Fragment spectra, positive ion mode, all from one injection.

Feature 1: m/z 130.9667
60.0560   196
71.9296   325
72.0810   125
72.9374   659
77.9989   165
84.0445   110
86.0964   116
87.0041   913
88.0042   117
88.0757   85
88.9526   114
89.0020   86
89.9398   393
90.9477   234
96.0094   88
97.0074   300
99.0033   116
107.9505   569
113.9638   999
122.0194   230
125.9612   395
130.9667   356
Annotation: Probably not a sample metabolite as such: iron adduct ion, FeC2H5NO2+. Estimated probability 0.97. It comes off at 5 s.

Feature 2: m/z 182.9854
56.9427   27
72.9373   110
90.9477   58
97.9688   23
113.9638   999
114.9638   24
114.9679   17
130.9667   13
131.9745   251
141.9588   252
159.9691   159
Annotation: Reads as inorganic or metal-containing ion. Estimated probability 0.80. It comes off at 4 s.

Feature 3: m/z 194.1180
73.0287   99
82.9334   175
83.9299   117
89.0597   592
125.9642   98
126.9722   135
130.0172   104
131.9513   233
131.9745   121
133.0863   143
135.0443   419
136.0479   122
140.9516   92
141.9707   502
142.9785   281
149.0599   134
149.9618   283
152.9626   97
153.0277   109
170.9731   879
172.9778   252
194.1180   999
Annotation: Ion formula probably C11H16NO2+. A better scan would help confirm this. Much of the strong signal is not assigned to this ion. It comes off at 7 s.

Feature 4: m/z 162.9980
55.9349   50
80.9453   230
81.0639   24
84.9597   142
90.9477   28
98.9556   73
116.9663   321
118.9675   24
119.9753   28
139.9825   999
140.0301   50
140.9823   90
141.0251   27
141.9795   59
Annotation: Reads as inorganic or metal-containing ion. Estimated probability 0.80. It comes off at 6 s.

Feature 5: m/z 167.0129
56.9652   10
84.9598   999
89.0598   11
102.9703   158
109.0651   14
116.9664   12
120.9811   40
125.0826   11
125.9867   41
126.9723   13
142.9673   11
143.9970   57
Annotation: Reads as inorganic or metal-containing ion. Estimated probability 0.80. It comes off at 6 s.

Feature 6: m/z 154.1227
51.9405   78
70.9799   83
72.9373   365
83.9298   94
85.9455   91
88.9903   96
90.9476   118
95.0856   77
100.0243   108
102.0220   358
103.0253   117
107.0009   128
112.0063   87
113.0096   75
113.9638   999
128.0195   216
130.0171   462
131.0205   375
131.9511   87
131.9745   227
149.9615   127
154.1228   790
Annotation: Reads as inorganic or metal-containing ion. A better scan would help confirm this. Estimated probability 0.78. It comes off at 12 s.

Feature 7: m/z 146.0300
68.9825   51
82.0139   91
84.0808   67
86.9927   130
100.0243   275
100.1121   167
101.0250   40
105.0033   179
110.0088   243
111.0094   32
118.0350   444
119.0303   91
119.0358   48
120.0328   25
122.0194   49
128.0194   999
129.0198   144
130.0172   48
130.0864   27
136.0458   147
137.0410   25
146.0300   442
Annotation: Probably not a sample metabolite as such: magnesium adduct ion, MgC3H8NO4+. Estimated probability 0.95. It comes off at 12 s.

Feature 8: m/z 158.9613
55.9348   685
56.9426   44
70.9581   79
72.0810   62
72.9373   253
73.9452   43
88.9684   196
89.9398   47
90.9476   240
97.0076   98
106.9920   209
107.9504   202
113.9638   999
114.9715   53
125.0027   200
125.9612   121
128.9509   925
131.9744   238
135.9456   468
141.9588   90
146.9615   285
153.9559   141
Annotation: Reads as inorganic or metal-containing ion. Estimated probability 0.80. It comes off at 3 s.

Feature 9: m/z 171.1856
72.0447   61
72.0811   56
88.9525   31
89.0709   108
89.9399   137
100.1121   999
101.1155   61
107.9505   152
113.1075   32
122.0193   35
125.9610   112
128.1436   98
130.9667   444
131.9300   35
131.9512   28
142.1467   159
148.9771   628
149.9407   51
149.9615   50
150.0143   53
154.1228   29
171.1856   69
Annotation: Composition C10H23N2+; not identified further. A better scan would help confirm this. Much of the strong signal is not assigned to this ion. It comes off at 5 s.

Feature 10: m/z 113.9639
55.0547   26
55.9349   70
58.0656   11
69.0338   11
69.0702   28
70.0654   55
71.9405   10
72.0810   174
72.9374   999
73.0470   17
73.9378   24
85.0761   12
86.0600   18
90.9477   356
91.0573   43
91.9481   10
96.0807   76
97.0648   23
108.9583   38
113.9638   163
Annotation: Probably not a sample metabolite as such: iron adduct ion, FeC2H4NO+. Estimated probability 0.97. It comes off at 3 s.

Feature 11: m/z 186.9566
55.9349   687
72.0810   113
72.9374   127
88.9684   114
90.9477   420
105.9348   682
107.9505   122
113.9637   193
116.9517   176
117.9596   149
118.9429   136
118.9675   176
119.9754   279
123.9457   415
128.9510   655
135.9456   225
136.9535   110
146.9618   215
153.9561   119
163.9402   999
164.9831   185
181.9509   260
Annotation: Reads as inorganic or metal-containing ion. Estimated probability 0.80. It comes off at 5 s.

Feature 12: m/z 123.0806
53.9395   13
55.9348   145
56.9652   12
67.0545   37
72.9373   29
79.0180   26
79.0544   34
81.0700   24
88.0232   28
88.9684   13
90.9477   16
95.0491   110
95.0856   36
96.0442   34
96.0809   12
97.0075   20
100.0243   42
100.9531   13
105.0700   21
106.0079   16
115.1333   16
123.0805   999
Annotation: Likely formula C8H10O ([M+H]+, ion C8H11O+). It comes off at 3 s.

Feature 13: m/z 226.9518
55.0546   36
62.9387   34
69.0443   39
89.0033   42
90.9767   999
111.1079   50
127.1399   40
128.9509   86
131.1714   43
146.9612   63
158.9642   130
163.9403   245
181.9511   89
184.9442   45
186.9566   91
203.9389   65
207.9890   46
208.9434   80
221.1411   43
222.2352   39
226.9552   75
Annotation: Reads as inorganic or metal-containing ion. Estimated probability 0.80. It comes off at 7 s.

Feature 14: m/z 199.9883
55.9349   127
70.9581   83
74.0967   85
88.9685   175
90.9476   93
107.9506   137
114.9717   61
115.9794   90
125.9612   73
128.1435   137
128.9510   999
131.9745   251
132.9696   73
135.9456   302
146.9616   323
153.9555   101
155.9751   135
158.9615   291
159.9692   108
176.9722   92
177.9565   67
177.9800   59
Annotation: Reads as inorganic or metal-containing ion. Estimated probability 0.80. It comes off at 6 s.

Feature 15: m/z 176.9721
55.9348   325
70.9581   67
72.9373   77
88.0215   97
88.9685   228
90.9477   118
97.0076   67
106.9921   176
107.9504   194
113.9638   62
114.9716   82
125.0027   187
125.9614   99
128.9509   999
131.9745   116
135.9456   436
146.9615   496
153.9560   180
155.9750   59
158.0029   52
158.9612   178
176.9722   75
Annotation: Reads as inorganic or metal-containing ion. Estimated probability 0.80. It comes off at 4 s.

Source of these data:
Organism: Homo sapiens
Instrument: Q Exactive
Preparation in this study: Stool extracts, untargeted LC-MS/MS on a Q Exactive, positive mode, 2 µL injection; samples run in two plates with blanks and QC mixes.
Material: stool
Clinical group: schizophrenia
Method: positive mode, Q Exactive
Dataset: Schizophrenia and aging study
